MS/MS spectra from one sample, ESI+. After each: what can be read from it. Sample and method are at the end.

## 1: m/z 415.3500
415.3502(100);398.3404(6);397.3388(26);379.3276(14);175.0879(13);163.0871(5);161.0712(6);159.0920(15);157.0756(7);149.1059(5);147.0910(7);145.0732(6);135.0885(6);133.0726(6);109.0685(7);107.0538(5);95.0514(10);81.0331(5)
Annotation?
Mass differences fit H2O to 397.3388, 2 H2O to 379.3276. By mass alone: 157.0756 C10H9N2+, 81.0331 C5H5O+. RT = 8.6 min

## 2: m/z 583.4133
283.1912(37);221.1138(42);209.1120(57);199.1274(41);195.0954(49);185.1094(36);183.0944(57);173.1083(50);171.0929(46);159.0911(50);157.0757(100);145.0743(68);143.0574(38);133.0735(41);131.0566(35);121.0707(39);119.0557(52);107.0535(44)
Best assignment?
By mass alone: 157.0757 C10H9N2+. RT = 8.2 min

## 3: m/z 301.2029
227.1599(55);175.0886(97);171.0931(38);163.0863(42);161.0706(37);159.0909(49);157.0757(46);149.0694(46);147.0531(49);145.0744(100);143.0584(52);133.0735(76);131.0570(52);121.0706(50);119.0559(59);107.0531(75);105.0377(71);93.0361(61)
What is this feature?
By mass alone: 157.0757 C10H9N2+. RT = 7.8 min

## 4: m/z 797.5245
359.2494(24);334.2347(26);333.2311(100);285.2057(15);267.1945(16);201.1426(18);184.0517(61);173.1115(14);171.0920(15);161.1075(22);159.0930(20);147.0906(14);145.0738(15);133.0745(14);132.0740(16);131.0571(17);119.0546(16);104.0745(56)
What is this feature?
By mass alone: 171.0920 C11H11N2+, 161.1075 C10H13N2+. RT = 8.2 min

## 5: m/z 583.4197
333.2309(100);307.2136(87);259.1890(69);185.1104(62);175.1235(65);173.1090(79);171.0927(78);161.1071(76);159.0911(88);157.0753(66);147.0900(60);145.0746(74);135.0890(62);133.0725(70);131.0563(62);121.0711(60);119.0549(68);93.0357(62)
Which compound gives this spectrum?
By mass alone: 161.1071 C10H13N2+. RT = 8.5 min

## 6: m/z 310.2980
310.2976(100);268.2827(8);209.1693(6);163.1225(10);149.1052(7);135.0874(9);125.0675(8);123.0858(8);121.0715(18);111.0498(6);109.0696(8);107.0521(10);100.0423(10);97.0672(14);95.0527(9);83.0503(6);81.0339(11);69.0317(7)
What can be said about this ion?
By mass alone: 81.0339 C5H5O+. RT = 8.0 min

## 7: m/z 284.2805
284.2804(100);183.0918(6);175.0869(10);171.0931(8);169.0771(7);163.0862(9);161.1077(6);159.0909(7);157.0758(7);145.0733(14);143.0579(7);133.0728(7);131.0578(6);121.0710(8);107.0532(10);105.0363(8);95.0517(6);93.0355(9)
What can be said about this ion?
No annotation. RT = 7.8 min

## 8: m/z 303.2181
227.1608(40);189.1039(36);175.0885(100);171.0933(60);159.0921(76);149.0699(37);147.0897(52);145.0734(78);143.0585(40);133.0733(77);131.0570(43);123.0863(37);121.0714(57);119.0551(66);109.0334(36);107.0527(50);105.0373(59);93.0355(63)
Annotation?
Not annotated. RT = 8.0 min

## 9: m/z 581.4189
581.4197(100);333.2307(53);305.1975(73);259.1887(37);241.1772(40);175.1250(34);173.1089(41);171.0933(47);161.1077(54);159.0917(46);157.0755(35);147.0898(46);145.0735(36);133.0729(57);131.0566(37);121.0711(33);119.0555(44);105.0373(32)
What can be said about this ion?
By mass alone: 161.1077 C10H13N2+, 157.0755 C10H9N2+. RT = 8.2 min

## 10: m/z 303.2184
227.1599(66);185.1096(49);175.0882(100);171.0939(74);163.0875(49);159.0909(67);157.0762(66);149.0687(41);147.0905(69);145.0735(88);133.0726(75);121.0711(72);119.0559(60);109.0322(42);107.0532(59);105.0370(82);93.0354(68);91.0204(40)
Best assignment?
By mass alone: 157.0762 C10H9N2+. RT = 8.6 min

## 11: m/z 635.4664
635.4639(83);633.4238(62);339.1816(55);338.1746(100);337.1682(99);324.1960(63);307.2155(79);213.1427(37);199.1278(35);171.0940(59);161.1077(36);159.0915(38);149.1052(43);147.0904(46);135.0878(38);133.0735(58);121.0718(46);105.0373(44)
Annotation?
By mass alone: 161.1077 C10H13N2+. RT = 8.3 min

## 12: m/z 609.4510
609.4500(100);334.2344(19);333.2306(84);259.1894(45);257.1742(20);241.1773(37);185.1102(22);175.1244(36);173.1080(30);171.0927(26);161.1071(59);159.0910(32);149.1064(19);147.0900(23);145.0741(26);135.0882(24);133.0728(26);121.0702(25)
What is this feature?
By mass alone: 173.1080 C11H13N2+, 161.1071 C10H13N2+. RT = 7.9 min

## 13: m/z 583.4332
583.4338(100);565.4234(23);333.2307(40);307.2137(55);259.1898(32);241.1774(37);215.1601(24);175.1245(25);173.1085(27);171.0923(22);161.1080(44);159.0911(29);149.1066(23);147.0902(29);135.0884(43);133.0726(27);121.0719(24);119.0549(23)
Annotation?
Unassigned. RT = 8.5 min

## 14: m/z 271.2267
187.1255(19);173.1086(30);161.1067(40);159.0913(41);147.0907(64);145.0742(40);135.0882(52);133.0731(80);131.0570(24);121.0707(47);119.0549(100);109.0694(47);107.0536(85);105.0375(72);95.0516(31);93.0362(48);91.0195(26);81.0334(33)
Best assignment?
Not annotated. RT = 8.3 min

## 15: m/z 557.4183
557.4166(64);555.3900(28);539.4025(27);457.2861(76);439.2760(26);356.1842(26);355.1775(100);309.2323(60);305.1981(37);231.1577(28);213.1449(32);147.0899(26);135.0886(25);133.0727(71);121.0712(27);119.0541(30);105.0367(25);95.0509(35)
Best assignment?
Unassigned. RT = 8.4 min

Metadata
Organism: Sarcophyton glaucum
Instrument: maXis
Latitude and longitude as deposited: 7.70 N, 134.56 E
Material: soft coral crude extract
Method: C18 reverse phase, ESI positive, maXis
Strain: S. glaucum clade D
Extract: dichloromethane-methanol (1:1)
Study: Sarcophyton coral samples from Palau
Repository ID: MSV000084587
